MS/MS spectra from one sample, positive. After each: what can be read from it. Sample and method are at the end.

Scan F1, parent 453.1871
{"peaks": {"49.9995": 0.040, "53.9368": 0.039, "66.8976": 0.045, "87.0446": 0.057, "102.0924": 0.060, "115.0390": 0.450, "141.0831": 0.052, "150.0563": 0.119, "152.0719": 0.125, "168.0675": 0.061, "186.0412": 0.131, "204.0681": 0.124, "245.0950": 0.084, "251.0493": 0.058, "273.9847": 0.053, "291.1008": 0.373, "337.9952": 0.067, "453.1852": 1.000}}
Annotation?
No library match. Formula: undetermined. By mass alone: 115.0390 C5H7O3+, 87.0446 C4H7O2+. Observed at 2.6 min.

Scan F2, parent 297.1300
{"peaks": {"133.0649": [1.000, "C9H9O+"], "134.0686": 0.097, "204.9348": 0.063, "214.9207": 0.045, "232.9278": 0.397, "250.9424": 0.218, "256.2657": 0.127}}
Best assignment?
C13H22NaO6+; most likely C13H22O6 as [M+Na]+. No structure assigned. This ion alone may not settle the call. Observed at 2.6 min.

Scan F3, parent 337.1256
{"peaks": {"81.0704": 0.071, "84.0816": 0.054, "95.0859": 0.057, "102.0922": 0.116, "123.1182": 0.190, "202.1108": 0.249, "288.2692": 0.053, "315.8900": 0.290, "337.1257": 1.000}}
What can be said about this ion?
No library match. Formula: undetermined. By mass alone: 102.0922 C5H12NO+, 95.0859 C7H11+, 84.0816 C5H10N+, 81.0704 C6H9+. Often a marker: 84.0816 (lysine or pipecolate immonium); isomers are possible. Observed at 2.7 min.

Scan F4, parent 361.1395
{"peaks": {"123.1180": 0.042, "271.1475": 0.060, "284.1190": 0.044, "299.1057": 0.052, "299.1379": [1.000, "C17H19N2O3+"], "300.1412": 0.232, "325.1231": 0.044, "343.1283": [0.115, "C18H19N2O5+"]}}
What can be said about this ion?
C18H21N2O6+; most likely C18H20N2O6 as [M+H]+. No structure assigned. This scan alone may not settle the call. Observed at 2.7 min.
Ranked candidates for C18H20N2O6 [M+H]+: CC1=C(CCC(=O)O)C(=Cc2[nH]c(C=O)c(C)c2CCC(=O)O)NC1=O (in silico) (0.07); Cc1c(-c2[nH]c(C=O)c(CCC(=O)O)c2C)[nH]c(C=O)c1CCC(=O)O (in silico) (0.03); Cc1c(C=O)[nH]c(-c2[nH]c(C=O)c(C)c2CCC(=O)O)c1CCC(=O)O (in silico) (0.03); not listed (0.87)

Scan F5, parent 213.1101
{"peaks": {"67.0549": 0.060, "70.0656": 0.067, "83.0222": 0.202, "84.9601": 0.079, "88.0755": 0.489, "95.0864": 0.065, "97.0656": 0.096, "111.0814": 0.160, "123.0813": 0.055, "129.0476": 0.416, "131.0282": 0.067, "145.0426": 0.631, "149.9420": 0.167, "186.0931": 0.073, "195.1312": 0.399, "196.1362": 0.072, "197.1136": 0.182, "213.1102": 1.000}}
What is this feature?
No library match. Formula: undetermined. By mass alone: 88.0755 C4H10NO+, 70.0656 C4H8N+. Observed at 2.7 min.

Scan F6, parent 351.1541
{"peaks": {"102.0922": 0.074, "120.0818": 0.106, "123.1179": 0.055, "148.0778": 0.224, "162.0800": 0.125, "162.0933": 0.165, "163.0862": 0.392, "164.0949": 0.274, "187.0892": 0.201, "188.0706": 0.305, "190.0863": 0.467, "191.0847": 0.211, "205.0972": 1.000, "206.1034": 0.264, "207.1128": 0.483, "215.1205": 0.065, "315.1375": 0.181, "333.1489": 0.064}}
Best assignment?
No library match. Formula: undetermined. Losses from the precursor: C6H10O4 to 205.0972. By mass alone: 102.0922 C5H12NO+. Observed at 2.7 min.

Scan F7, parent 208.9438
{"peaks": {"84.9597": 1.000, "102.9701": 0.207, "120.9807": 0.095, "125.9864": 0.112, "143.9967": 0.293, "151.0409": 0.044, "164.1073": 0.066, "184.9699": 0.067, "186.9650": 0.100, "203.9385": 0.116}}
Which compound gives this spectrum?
Likely inorganic or metal-containing ion. Observed at 2.7 min.

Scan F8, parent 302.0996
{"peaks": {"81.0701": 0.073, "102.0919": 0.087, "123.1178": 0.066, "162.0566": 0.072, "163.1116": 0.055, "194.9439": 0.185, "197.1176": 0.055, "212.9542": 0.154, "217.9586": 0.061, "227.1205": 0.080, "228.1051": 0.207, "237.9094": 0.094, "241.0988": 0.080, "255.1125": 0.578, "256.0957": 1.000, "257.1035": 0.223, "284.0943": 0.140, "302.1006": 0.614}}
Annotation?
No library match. Formula: undetermined. By mass alone: 123.1178 C9H15+, 102.0919 C5H12NO+, 81.0701 C6H9+. Observed at 2.8 min.

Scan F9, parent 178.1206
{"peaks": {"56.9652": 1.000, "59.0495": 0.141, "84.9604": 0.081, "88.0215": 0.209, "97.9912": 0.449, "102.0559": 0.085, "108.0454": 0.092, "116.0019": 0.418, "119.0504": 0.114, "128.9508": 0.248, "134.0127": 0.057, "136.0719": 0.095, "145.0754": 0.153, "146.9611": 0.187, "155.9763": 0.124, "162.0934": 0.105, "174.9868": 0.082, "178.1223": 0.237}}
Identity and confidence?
Ion formula C9H17NNaO+; adduct and structure open. This ion alone may not settle the call. Some main peaks are unassigned, so the spectrum may be mixed. Observed at 2.8 min.

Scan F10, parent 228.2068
{"peaks": {"55.9352": 0.058, "57.0708": [0.049, "C4H9+"], "72.0809": [1.000, "C4H10N+"], "105.9359": 0.072, "123.9469": 0.049, "128.9508": 0.118, "146.9612": 0.092, "156.1381": [0.540, "C9H18NO+"], "157.1418": 0.064, "163.9400": 0.321, "181.9507": 0.183, "183.1492": [0.492, "C10H19N2O+"], "184.1534": 0.060, "186.9592": 0.081, "211.1291": 0.056}}
Which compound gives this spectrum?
Tentative composition C12H26N3O+. This scan alone may not settle the call. Observed at 2.8 min.

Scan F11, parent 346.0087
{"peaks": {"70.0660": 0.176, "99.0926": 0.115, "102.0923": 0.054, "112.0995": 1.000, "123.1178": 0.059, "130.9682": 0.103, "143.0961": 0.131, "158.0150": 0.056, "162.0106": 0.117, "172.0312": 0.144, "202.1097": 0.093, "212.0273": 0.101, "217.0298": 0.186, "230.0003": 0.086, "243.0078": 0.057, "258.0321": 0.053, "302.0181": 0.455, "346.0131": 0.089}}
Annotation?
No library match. Ranked ion formulas (unconfirmed): C12H13ClN3O3S2+, score 0.09. Losses from the precursor: CO2 to 302.0181. By mass alone: 123.1178 C9H15+, 102.0923 C5H12NO+, 99.0926 C5H11N2+, 70.0660 C4H8N+. Often a marker: 70.0660 (proline immonium); isomers are possible. Observed at 2.8 min.

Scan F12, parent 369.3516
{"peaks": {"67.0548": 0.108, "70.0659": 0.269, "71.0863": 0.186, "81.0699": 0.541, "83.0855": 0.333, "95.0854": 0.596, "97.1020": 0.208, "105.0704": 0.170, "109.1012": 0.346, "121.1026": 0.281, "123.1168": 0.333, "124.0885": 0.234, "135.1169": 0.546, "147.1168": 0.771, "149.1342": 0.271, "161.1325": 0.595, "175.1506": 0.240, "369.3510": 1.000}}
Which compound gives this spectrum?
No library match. Formula: undetermined. By mass alone: 161.1325 C12H17+, 147.1168 C11H15+, 135.1169 C10H15+, 123.1168 C9H15+, 109.1012 C8H13+, 105.0704 C8H9+, 97.1020 C7H13+, 95.0854 C7H11+, 83.0855 C6H11+, 81.0699 C6H9+, 71.0863 C5H11+, 70.0659 C4H8N+, 67.0548 C5H7+. Often a marker: 70.0659 (proline immonium); isomers are possible. Observed at 2.8 min.

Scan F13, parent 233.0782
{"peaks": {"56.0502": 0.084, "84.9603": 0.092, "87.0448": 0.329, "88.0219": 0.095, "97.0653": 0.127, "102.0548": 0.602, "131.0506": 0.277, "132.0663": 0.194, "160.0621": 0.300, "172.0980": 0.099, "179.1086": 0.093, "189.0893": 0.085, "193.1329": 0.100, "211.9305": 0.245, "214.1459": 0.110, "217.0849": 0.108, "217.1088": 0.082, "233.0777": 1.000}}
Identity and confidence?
Tentative composition C11H14NaO4+. This ion alone may not settle the call. Observed at 2.8 min.

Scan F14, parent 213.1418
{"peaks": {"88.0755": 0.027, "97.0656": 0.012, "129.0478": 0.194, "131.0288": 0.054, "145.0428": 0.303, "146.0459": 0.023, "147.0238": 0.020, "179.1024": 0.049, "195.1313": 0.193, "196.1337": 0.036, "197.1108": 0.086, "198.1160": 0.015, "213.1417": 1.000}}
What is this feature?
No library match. Formula: undetermined. Losses from the precursor: H2O to 195.1313. Observed at 2.8 min.

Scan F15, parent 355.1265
{"peaks": {"123.1178": 0.043, "279.1089": [0.248, "C15H16N2NaO2+"], "280.1156": 0.054, "323.0995": [1.000, "C16H16N2NaO4+"], "324.1081": [0.171, "C16H17N2NaO4+•"], "333.8560": 0.045, "355.1262": [0.616, "C17H20N2NaO5+ precursor"]}}
Best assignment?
C17H20N2NaO5+; most likely C17H20N2O5 as [M+Na]+. No structure assigned. Observed at 2.9 min.

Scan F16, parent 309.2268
{"peaks": {"57.0341": [0.055, "C3H5O+"], "59.0495": [1.000, "C3H7O+"], "85.0284": [0.159, "C4H5O2+"], "117.0923": 0.134, "156.0131": 0.074, "156.0785": 0.074, "286.9202": 0.162}}
Which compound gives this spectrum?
C15H33O6+; most likely C15H32O6 as [M+H]+. No structure assigned. This scan alone may not settle the call. Observed at 2.9 min.
Ranked candidates for C15H32O6 [M+H]+: PPG (5), CC(O)COC(C)COC(C)COC(C)COC(C)CO (0.26); CC(O)COCC(C)OC(C)COCC(C)OC(C)CO (0.07); CC(O)COC(C)COCC(C)OCC(C)OCC(C)O (0.03); OCCCOCCCOCCCOCCCOCCCO (0.03); not listed (0.61)

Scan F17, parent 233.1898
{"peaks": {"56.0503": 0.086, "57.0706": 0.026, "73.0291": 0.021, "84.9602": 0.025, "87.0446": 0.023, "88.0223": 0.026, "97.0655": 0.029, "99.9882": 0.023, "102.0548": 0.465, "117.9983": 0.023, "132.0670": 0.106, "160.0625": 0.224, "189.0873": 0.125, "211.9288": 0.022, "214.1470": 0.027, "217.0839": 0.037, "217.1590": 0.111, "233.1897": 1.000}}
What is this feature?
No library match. Formula: undetermined. By mass alone: 97.0655 C6H9O+, 57.0706 C4H9+. Observed at 2.9 min.

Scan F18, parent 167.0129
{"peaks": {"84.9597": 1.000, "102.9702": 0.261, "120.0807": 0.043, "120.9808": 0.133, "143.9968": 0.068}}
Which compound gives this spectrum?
Likely inorganic or metal-containing ion. Observed at 2.9 min.

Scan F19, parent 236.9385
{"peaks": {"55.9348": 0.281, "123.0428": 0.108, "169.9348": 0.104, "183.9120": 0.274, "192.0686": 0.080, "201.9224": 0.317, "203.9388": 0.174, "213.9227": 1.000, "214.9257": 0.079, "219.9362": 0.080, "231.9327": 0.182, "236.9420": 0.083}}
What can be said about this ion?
Likely inorganic or metal-containing ion. Observed at 2.9 min.

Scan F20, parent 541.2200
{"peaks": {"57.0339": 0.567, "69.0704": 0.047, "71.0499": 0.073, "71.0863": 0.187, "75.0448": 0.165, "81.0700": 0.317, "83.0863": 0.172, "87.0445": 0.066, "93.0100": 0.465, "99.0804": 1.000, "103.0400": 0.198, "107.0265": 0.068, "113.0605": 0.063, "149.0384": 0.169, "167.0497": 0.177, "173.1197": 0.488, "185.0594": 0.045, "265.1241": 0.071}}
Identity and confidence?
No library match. Formula: undetermined. By mass alone: 113.0605 C6H9O2+, 87.0445 C4H7O2+, 83.0863 C6H11+, 81.0700 C6H9+, 75.0448 C3H7O2+, 71.0863 C5H11+, 71.0499 C4H7O+, 57.0339 C3H5O+. Observed at 2.9 min.

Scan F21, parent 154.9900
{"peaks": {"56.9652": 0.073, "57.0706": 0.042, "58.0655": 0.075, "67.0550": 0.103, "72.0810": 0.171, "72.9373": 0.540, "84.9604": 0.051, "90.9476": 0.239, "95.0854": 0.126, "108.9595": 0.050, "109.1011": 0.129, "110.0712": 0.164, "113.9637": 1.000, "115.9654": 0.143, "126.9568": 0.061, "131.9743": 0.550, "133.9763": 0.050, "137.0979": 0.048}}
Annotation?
Probably not a sample metabolite as such: iron adduct ion, FeC4H7N2O+. This scan alone may not settle the call. Observed at 2.9 min.

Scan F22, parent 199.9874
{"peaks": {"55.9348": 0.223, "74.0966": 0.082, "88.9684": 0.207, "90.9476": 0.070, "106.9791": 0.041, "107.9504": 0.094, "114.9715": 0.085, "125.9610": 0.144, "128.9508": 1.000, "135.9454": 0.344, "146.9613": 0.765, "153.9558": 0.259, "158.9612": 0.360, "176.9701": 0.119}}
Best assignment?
Likely inorganic or metal-containing ion. Observed at 2.9 min.

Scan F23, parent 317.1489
{"peaks": {"123.1179": 0.070, "227.1183": [0.128, "C14H15N2O+"], "287.1424": 0.078, "299.1063": 0.063, "299.1379": [1.000, "C17H19N2O3+"], "300.1413": 0.246}}
Identity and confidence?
Tentative composition C17H21N2O4+. Observed at 2.9 min.

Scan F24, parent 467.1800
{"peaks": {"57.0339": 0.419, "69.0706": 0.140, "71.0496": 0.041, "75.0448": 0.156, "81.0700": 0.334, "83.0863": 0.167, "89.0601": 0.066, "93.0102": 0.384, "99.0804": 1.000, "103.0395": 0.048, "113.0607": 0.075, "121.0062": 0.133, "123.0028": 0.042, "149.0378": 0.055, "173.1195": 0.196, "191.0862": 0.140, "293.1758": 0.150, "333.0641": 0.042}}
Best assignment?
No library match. Formula: undetermined. By mass alone: 113.0607 C6H9O2+, 89.0601 C4H9O2+, 83.0863 C6H11+, 81.0700 C6H9+, 75.0448 C3H7O2+, 69.0706 C5H9+, 57.0339 C3H5O+. Observed at 2.9 min.

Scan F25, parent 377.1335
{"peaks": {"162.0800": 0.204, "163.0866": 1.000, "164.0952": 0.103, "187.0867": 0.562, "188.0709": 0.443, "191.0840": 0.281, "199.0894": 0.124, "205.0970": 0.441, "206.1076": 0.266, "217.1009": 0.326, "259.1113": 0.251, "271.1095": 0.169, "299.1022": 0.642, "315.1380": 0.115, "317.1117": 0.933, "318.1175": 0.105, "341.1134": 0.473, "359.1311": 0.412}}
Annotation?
Probably not a sample metabolite as such: calcium adduct ion, CaC18H27NO3S+. Observed at 3.0 min.

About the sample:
Sample origin: Homo sapiens
Instrument: Q Exactive
Preparation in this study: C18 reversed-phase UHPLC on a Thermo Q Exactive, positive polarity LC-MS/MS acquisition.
This injection: method: C18 RP-UHPLC, positive mode, Q Exactive; material: blood plasma
Data set: ONR HumanStudy
